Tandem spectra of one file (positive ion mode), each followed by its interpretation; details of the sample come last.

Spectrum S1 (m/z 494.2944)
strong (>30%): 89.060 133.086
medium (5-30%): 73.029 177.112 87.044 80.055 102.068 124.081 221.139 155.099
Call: Tentative composition C27H44NO5S+. This scan alone may not settle the call. Eluted at 3.9 min.
Peak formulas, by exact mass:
  73.029 = C3H5O2+
  87.044 = C4H7O2+

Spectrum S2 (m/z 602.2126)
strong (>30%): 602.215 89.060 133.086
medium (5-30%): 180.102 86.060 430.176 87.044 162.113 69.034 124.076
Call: Small ions: 162.113 C7H16NO3+, 133.086 C6H13O3+, 124.076 C7H10NO+, 89.060 C4H9O2+, 87.044 C4H7O2+, 86.060 C4H8NO+, 69.034 C4H5O+. Candidate ion formulas, none certain: C32H32N3O9+ 0.12. Eluted at 3.9 min.

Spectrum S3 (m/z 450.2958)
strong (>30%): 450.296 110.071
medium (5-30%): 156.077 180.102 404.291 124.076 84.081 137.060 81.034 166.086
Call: Ion C24H40N3O5+, likely [M+H]+ of C24H39N3O5; structure open. Eluted at 4.0 min.
Peak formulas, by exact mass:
  81.034 = C5H5O+
  84.081 = C5H10N+
  110.071 = C5H8N3+
  124.076 = C7H10NO+
  137.060 = C8H9O2+
  156.077 = C6H10N3O2+
  166.086 = C9H12NO2+
  180.102 = C10H14NO2+
  404.291 = C23H38N3O3+
  450.296 = C24H40N3O5+ (precursor)

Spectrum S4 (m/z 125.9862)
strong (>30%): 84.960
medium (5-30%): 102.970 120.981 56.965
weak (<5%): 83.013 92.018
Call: Likely calcium adduct ion: CaC3H4NO2+. Eluted at 4.0 min.

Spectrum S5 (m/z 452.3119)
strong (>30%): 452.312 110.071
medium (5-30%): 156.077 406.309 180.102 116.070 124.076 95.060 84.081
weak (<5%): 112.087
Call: Ion C24H42N3O5+, likely [M+H]+ of C24H41N3O5; structure open. Eluted at 4.0 min.
Possible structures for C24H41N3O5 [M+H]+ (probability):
  0.12 O=C(O)CCCCCCCCCCCCCCCCC(=O)NC(Cc1cnc[nH]1)C(=O)O (in silico)
  0.07 O=C(CCCCCCCC1OC1CCCCCCCCO)NC(Cc1cnc[nH]1)C(=O)O (in silico)
  0.81 something else
Peak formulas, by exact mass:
  84.081 = C5H10N+
  95.060 = C5H7N2+
  110.071 = C5H8N3+
  112.087 = C5H10N3+
  116.070 = C5H10NO2+
  124.076 = C7H10NO+
  156.077 = C6H10N3O2+
  180.102 = C10H14NO2+
  452.312 = C24H42N3O5+ (precursor)

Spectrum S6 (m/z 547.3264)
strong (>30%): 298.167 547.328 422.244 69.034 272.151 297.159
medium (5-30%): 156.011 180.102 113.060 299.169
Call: Tentative composition C32H43N4O4+. This scan alone may not settle the call. Eluted at 4.1 min.
Peak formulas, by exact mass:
  69.034 = C4H5O+
  113.060 = C6H9O2+
  180.102 = C10H14NO2+
  272.151 = C16H20N2O2+•
  297.159 = C18H21N2O2+
  298.167 = C18H22N2O2+•
  422.244 = C25H32N3O3+
  547.328 = C32H43N4O4+ (precursor)

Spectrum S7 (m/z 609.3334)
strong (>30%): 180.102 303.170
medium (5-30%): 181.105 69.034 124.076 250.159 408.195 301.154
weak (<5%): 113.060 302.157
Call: Small ions: 124.076 C7H10NO+, 69.034 C4H5O+. Eluted at 4.2 min.

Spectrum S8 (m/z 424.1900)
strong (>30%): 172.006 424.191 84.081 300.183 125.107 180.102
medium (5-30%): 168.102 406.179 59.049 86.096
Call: Tentative composition C20H30N3O5S+. Eluted at 4.2 min.
Possible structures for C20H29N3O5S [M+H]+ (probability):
  0.13 CC(C)(O)CN(CC(O)C(N)Cc1ccccc1)S(=O)(=O)c1ccc(N)cc1O (in silico)
  0.87 something else
Peak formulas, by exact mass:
  59.049 = C3H7O+
  84.081 = C5H10N+
  86.096 = C5H12N+
  125.107 = C7H13N2+
  168.102 = C9H14NO2+
  172.006 = C6H6NO3S+
  180.102 = C10H14NO2+
  300.183 = C18H24N2O2+•
  406.179 = C20H28N3O4S+
  424.191 = C20H30N3O5S+ (precursor)

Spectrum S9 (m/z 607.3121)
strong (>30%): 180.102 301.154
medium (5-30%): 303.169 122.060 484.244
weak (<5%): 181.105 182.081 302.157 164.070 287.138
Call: Ion C33H43N4O7+, likely [M+H]+ of C33H42N4O7; structure open. Class: Tetrapyrroles and derivatives. Eluted at 4.2 min.
Peak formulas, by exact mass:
  122.060 = C7H8NO+
  164.070 = C9H10NO2+
  180.102 = C10H14NO2+
  182.081 = C9H12NO3+
  301.154 = C17H21N2O3+
  303.169 = C17H23N2O3+
  484.244 = C26H34N3O6+

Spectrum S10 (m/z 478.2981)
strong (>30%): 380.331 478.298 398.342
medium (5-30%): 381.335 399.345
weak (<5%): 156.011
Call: Tentative composition C27H44NO4S+. Class: Steroids and steroid derivatives. Eluted at 4.2 min.
Peak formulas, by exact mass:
  156.011 = C6H6NO2S+
  380.331 = C27H42N+
  398.342 = C27H44NO+
  478.298 = C27H44NO4S+ (precursor)

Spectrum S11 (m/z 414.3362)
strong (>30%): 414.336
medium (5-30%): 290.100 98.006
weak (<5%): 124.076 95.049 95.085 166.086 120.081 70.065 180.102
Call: Ion C27H44NO2+, likely [M+H]+ of C27H43NO2; structure open. This scan alone may not settle the call. Eluted at 4.3 min.
Possible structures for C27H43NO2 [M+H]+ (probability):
  0.10 CC1C=CC2(NC1)OC1CC3C4CCC5CC(O)CCC5(C)C4CCC3(C)C1C2C (in silico)
  0.06 CC1CNC2=C(C1)OC1CC3C4CCC5CC(O)CCC5(C)C4CCC3(C)C1C2C
  0.05 CC1CN=C(C(C)C2CCC3C4CCC5CC(O)CCC5(C)C4CCC23C)C(=O)C1
  0.79 something else
Peak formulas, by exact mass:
  70.065 = C4H8N+
  95.049 = C6H7O+
  95.085 = C7H11+
  120.081 = C8H10N+
  124.076 = C7H10NO+
  166.086 = C9H12NO2+
  180.102 = C10H14NO2+
  414.336 = C27H44NO2+ (precursor)

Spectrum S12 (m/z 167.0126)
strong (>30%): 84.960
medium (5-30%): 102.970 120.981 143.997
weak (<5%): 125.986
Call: Reads as inorganic or metal-containing ion. Eluted at 4.3 min.

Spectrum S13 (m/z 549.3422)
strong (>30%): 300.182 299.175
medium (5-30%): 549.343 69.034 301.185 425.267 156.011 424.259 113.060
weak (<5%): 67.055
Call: Ion C32H45N4O4+, likely [M+H]+ of C32H44N4O4; structure open. This scan alone may not settle the call. Eluted at 4.3 min.
Peak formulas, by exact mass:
  67.055 = C5H7+
  69.034 = C4H5O+
  113.060 = C6H9O2+
  299.175 = C18H23N2O2+
  300.182 = C18H24N2O2+•
  424.259 = C25H34N3O3+
  549.343 = C32H45N4O4+ (precursor)

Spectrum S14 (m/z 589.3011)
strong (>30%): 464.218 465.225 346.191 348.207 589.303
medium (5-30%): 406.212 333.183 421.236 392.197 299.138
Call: Ion C33H41N4O6+, likely [M+H]+ of C33H40N4O6; structure open. Class: Tetrapyrroles and derivatives. Eluted at 4.4 min.
Possible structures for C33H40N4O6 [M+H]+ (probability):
  0.10 CC=C1C(=CC2=NC(=Cc3[nH]c(CC4NC(=O)C(CC)=C4C)c(C)c3CCC(=O)O)C(CCC(=O)O)=C2C)NC(=O)C1C (in silico)
  0.90 something else
Peak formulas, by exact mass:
  299.138 = C17H19N2O3+
  333.183 = C21H23N3O+•
  346.191 = C22H24N3O+
  348.207 = C22H26N3O+
  392.197 = C23H26N3O3+
  406.212 = C24H28N3O3+
  464.218 = C26H30N3O5+
  465.225 = C26H31N3O5+•
  589.303 = C33H41N4O6+ (precursor)

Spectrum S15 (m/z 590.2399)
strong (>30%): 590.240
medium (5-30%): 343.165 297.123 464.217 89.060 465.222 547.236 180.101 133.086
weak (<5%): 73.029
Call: Neutral losses: HNCO to 547.236. Small ions: 133.086 C6H13O3+, 89.060 C4H9O2+, 73.029 C3H5O2+. Eluted at 4.4 min.

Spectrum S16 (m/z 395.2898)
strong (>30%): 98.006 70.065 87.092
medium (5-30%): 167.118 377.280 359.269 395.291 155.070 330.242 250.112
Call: Tentative composition C22H39N2O4+. Eluted at 4.5 min.
Peak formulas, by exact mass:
  70.065 = C4H8N+
  87.092 = C4H11N2+
  155.070 = C8H11O3+
  167.118 = C9H15N2O+
  330.242 = C21H32NO2+
  359.269 = C22H35N2O2+
  377.280 = C22H37N2O3+
  395.291 = C22H39N2O4+ (precursor)

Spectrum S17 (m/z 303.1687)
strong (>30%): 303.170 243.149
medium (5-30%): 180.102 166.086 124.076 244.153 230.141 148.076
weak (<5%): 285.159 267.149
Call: Tentatively CCC1=C(C)C(=O)NC1=Cc1[nH]c(C)c(CCC(=O)O)c1C or a related isomer (C17H22N2O3, [M+H]+). Class: Tetrapyrroles and derivatives. Eluted at 4.6 min.
Possible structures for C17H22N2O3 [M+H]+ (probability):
  0.29 CCC1=C(C)C(=O)NC1=Cc1[nH]c(C)c(CCC(=O)O)c1C
  0.05 CCC1=C(CC)C(=Cc2[nH]cc(CCC(=O)O)c2C)NC1=O
  0.04 CCC1=C(C)C(=O)NC1=Cc1cc(C)c(CCCC(=O)O)[nH]1
  0.62 something else
Peak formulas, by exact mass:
  124.076 = C7H10NO+
  148.076 = C9H10NO+
  166.086 = C9H12NO2+
  180.102 = C10H14NO2+
  243.149 = C15H19N2O+
  285.159 = C17H21N2O2+
  303.170 = C17H23N2O3+ (precursor)

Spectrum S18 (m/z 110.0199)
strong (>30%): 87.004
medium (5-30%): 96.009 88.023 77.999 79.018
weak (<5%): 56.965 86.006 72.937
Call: Likely magnesium adduct ion: MgC2H4N3O+. Eluted at 4.8 min.

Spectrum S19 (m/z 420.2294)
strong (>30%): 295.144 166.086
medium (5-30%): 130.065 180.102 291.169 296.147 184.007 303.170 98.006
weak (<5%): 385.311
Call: Tentative composition C25H30N3O3+. Eluted at 4.8 min.
Peak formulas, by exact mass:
  130.065 = C9H8N+
  166.086 = C9H12NO2+
  180.102 = C10H14NO2+
  291.169 = C16H23N2O3+
  295.144 = C18H19N2O2+
  303.170 = C17H23N2O3+

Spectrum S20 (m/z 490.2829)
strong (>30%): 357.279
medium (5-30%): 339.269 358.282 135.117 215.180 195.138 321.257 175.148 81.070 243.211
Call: Composition C24H44NO7S+; not identified further. Eluted at 4.9 min.

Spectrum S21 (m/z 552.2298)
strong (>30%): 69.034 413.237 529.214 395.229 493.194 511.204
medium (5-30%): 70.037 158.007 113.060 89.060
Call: Small ions: 113.060 C6H9O2+, 89.060 C4H9O2+, 69.034 C4H5O+. Eluted at 4.9 min.

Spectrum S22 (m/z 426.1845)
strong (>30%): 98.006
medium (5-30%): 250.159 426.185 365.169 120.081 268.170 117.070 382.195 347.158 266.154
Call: Ion C23H28N3O3S+, likely [M+H]+ of C23H27N3O3S; structure open. Class: Benzene and substituted derivatives. Eluted at 5.1 min.
Possible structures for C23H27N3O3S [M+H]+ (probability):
  0.28 NC(Cc1ccccc1)CC(O)C(Cc1ccccc1)NC(=O)OCc1cncs1
  0.21 NC(Cc1ccccc1)C(O)CC(Cc1ccccc1)NC(=O)OCc1cncs1
  0.51 something else
Peak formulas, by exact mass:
  98.006 = C4H4NS+
  117.070 = C9H9+
  120.081 = C8H10N+
  347.158 = C22H23N2S+
  365.169 = C22H25N2OS+
  382.195 = C22H28N3OS+
  426.185 = C23H28N3O3S+ (precursor)

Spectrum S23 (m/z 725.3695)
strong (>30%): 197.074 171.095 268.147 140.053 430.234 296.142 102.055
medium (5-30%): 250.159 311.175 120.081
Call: Small ions: 120.081 C8H10N+, 102.055 C4H8NO2+. Eluted at 5.1 min.

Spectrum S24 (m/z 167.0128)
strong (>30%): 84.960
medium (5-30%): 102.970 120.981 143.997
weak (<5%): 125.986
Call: Reads as inorganic or metal-containing ion. Eluted at 5.1 min.

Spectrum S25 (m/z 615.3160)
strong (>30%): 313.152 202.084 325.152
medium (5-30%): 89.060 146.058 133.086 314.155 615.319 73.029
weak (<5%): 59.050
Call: Likely Urobilinogen, CCC1=C(C)C(Cc2[nH]c(Cc3[nH]c(CC4NC(=O)C(C)=C4CC)c(C)c3CCC(=O)O)c(CCC(=O)O)c2C)NC1=O (C33H44N4O6, [M+Na]+). Class: Tetrapyrroles and derivatives. Eluted at 5.1 min.
Possible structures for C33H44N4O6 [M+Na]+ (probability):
  0.72 Urobilinogen, CCC1=C(C)C(Cc2[nH]c(Cc3[nH]c(CC4NC(=O)C(C)=C4CC)c(C)c3CCC(=O)O)c(CCC(=O)O)c2C)NC1=O
  0.08 CCC1=C(C)C(Cc2[nH]c(Cc3[nH]c(CC4NC(=O)C(CC)=C4C)c(C)c3CCC(=O)O)c(CCC(=O)O)c2C)NC1=O
  0.20 something else
Peak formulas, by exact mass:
  59.050 = C3H7O+
  73.029 = C3H5O2+
  146.058 = C7H9NNaO+
  202.084 = C10H13NNaO2+
  615.319 = C33H44N4NaO6+ (precursor)

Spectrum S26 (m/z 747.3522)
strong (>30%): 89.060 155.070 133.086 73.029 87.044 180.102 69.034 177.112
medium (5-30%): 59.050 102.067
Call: Small ions: 155.070 C8H11O3+, 133.086 C6H13O3+, 89.060 C4H9O2+, 87.044 C4H7O2+, 73.029 C3H5O2+, 69.034 C4H5O+, 59.050 C3H7O+. Candidate ion formulas, none certain: C34H55N2O16+ 0.11. Eluted at 5.1 min.

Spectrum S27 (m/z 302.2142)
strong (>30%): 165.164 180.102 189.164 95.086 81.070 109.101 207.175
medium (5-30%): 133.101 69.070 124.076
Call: Tentative composition C16H32NO2S+. This scan alone may not settle the call. Eluted at 5.1 min.
Peak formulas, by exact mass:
  69.070 = C5H9+
  81.070 = C6H9+
  95.086 = C7H11+
  109.101 = C8H13+
  124.076 = C7H10NO+
  133.101 = C10H13+
  165.164 = C12H21+
  189.164 = C14H21+
  207.175 = C14H23O+

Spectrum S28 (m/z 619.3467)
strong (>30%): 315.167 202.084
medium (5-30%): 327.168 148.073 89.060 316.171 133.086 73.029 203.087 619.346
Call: Likely Stercobilinogen, CCC1C(=O)NC(Cc2[nH]c(Cc3[nH]c(CC4NC(=O)C(C)C4CC)c(C)c3CCC(=O)O)c(CCC(=O)O)c2C)C1C (C33H48N4O6, [M+Na]+). Eluted at 5.2 min.
Possible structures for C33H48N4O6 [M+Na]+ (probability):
  0.75 Stercobilinogen, CCC1C(=O)NC(Cc2[nH]c(Cc3[nH]c(CC4NC(=O)C(C)C4CC)c(C)c3CCC(=O)O)c(CCC(=O)O)c2C)C1C
  0.25 something else
Peak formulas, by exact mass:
  73.029 = C3H5O2+
  148.073 = C7H11NNaO+
  202.084 = C10H13NNaO2+
  619.346 = C33H48N4NaO6+ (precursor)

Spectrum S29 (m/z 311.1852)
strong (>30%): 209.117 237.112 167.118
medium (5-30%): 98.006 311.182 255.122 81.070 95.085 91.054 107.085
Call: Ion C17H27O5+, likely [M+H]+ of C17H26O5; structure open. Eluted at 5.2 min.
Peak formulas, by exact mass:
  81.070 = C6H9+
  91.054 = C7H7+
  95.085 = C7H11+
  107.085 = C8H11+
  209.117 = C12H17O3+
  237.112 = C13H17O4+
  255.122 = C13H19O5+
  311.182 = C17H27O5+ (precursor)

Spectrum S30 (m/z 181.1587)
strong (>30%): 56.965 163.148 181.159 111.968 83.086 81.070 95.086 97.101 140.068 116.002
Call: Composition C12H21O+; not identified further. Eluted at 5.2 min.
Peak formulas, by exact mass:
  81.070 = C6H9+
  83.086 = C6H11+
  95.086 = C7H11+
  97.101 = C7H13+
  163.148 = C12H19+
  181.159 = C12H21O+ (precursor)

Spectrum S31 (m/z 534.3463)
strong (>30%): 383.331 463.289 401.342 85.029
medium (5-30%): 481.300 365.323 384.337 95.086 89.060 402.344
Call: Ion C27H52NO7S+, likely [M+NH4]+ of C27H48O7S; structure open. Class: Steroids and steroid derivatives. Eluted at 5.2 min.
Possible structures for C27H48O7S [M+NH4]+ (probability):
  0.13 CC(CCCC(C)C1CCC2C3C(O)CC4CC(O)CCC4(C)C3CC(O)C12C)COS(=O)(=O)O (in silico)
  0.87 something else
Peak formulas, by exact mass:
  85.029 = C4H5O2+
  95.086 = C7H11+
  365.323 = C24H45S+
  463.289 = C27H43O4S+
  481.300 = C27H45O5S+

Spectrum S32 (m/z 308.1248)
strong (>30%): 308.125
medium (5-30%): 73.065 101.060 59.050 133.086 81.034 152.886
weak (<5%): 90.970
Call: Likely Piperine, O=C(C=CC=Cc1ccc2c(c1)OCO2)N1CCCCC1 (C17H19NO3, [M+Na]+). Class: Benzodioxoles. This ion alone may not settle the call. Eluted at 5.3 min.
Peak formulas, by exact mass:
  59.050 = C3H7O+
  73.065 = C4H9O+
  81.034 = C5H5O+
  101.060 = C5H9O2+
  308.125 = C17H19NNaO3+ (precursor)

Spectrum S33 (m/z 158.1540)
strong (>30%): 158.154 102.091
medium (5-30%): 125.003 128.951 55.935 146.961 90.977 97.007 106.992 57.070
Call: Ion C9H20NO+, likely [M+H]+ of C9H19NO; structure open. Eluted at 5.3 min.

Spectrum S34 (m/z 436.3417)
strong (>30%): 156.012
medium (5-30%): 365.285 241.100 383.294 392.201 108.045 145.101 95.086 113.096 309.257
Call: Composition C26H46NO4+; not identified further. This scan alone may not settle the call. Eluted at 5.4 min.

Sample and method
Sample origin: Homo sapiens
Mass spectrometer: Q Exactive
Material: stool
Treatment: stored dry (no buffer)
Method: C18 RP UHPLC positive, Q Exactive
Study: Neurogerm Core buffer-stored samples.
Repository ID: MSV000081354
